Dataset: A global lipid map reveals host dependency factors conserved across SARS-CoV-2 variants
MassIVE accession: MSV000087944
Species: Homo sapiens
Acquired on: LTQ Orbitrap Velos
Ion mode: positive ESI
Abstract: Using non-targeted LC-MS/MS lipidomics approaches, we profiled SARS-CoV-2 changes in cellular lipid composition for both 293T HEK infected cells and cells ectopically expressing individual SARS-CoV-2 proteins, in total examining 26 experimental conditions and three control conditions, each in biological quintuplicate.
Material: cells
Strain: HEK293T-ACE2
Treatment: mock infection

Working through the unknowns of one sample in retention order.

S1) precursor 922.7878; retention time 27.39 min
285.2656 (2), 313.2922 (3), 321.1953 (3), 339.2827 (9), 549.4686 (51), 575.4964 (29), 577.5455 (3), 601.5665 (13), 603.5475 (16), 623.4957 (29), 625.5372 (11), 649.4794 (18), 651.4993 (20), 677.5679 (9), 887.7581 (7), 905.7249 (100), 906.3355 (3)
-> Composition C59H104NO6+; not identified further.

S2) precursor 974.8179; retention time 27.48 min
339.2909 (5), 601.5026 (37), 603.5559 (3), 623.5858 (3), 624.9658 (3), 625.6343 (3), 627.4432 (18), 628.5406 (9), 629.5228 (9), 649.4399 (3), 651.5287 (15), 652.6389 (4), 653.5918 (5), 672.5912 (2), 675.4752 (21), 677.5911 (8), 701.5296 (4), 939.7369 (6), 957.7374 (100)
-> Best ion formula, uncertain: C63H108NO6+. Some main peaks are unassigned, so the spectrum may be mixed.

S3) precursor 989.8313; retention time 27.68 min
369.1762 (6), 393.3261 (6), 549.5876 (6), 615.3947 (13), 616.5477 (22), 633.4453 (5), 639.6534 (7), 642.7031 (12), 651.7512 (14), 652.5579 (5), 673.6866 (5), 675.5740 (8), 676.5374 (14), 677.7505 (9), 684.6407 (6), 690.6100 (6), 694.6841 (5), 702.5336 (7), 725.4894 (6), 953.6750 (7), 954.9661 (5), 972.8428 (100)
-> Best ion formula, uncertain: C63H109N2O6+. Another ion of the same compound would help confirm this. Some main peaks are unassigned, so the spectrum may be mixed.

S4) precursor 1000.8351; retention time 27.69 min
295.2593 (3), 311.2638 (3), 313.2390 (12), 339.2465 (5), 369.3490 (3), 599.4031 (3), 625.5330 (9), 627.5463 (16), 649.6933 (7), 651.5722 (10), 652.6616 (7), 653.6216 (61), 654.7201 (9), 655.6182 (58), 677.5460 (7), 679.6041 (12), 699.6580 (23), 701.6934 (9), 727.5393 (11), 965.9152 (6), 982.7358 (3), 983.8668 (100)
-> Composition C65H110NO6+; not identified further.

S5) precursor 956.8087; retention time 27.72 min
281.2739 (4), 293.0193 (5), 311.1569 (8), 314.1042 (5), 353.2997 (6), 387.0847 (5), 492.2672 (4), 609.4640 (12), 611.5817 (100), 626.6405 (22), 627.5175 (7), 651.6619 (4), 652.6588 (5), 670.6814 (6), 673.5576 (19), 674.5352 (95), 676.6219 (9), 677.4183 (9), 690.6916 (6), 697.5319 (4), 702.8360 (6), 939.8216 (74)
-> Best ion formula, uncertain: C63H106NO5+. Another ion of the same compound would help confirm this.

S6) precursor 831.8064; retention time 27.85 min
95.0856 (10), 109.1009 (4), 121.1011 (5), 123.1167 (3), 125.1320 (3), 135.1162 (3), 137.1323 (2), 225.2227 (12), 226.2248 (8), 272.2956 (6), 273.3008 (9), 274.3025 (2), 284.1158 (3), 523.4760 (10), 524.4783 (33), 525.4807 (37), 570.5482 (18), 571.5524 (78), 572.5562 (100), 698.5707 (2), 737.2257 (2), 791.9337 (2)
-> Low-mass fragments fit 121.1011 C9H13+, 95.0856 C7H11+.

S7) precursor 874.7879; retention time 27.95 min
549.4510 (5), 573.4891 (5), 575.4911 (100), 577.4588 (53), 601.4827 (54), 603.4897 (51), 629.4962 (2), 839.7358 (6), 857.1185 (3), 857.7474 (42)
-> Best ion formula, uncertain: C55H104NO6+.
Peak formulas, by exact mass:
573.4891 = C37H65O4+
575.4911 = C36H65NO4+•
603.4897 = C37H65NO5+•

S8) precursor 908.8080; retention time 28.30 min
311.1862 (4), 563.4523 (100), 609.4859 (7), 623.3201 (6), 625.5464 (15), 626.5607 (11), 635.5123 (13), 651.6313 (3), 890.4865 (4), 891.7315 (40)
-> Best ion formula, uncertain: C59H106NO5+. This scan alone may not settle the call.

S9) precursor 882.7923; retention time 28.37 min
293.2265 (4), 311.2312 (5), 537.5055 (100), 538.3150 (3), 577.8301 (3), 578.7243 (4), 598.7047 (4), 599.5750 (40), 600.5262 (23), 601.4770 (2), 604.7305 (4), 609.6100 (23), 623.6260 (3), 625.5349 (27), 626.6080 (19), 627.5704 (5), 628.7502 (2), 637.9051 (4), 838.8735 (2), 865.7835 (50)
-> Best ion formula, uncertain: C57H104NO5+.

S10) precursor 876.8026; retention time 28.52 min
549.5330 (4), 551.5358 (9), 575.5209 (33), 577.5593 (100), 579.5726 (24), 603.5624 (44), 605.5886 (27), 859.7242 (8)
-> Composition C55H106NO6+; not identified further. Likely class: Glycerolipids. This scan alone may not settle the call.
Peak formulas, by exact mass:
577.5593 = C38H73O3+
579.5726 = C38H75O3+
603.5624 = C39H73NO3+•
605.5886 = C40H77O3+

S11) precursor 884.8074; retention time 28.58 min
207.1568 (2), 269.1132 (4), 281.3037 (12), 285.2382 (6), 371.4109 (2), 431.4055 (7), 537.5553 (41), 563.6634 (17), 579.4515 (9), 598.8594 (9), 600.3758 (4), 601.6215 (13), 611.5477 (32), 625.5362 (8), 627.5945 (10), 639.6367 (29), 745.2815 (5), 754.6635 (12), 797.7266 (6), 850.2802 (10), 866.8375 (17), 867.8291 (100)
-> Best ion formula, uncertain: C57H106NO5+. This scan alone may not settle the call.

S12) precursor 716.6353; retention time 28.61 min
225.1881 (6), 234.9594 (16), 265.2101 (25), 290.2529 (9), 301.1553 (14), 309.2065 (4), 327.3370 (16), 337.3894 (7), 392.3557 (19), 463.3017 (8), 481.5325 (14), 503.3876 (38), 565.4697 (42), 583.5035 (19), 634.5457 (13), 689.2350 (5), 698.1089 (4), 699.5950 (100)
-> Best ion formula, uncertain: C49H82NO2+. This scan alone may not settle the call.

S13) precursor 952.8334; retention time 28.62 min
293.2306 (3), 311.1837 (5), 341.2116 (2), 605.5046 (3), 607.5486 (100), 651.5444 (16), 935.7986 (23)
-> Likely formula C61H106O6 ([M+NH4]+, ion C61H110NO6+).
Peak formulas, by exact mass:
607.5486 = C42H71O2+
651.5444 = C39H73NO6+•

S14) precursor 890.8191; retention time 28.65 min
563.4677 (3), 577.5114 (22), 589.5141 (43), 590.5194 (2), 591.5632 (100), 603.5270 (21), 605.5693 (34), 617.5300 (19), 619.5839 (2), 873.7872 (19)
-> Composition C56H108NO6+; not identified further.

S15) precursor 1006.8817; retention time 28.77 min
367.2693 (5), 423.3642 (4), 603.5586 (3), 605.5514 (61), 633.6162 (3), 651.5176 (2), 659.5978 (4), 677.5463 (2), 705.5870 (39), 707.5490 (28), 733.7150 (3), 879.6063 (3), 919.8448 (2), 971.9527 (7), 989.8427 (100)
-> Composition C65H116NO6+; not identified further.
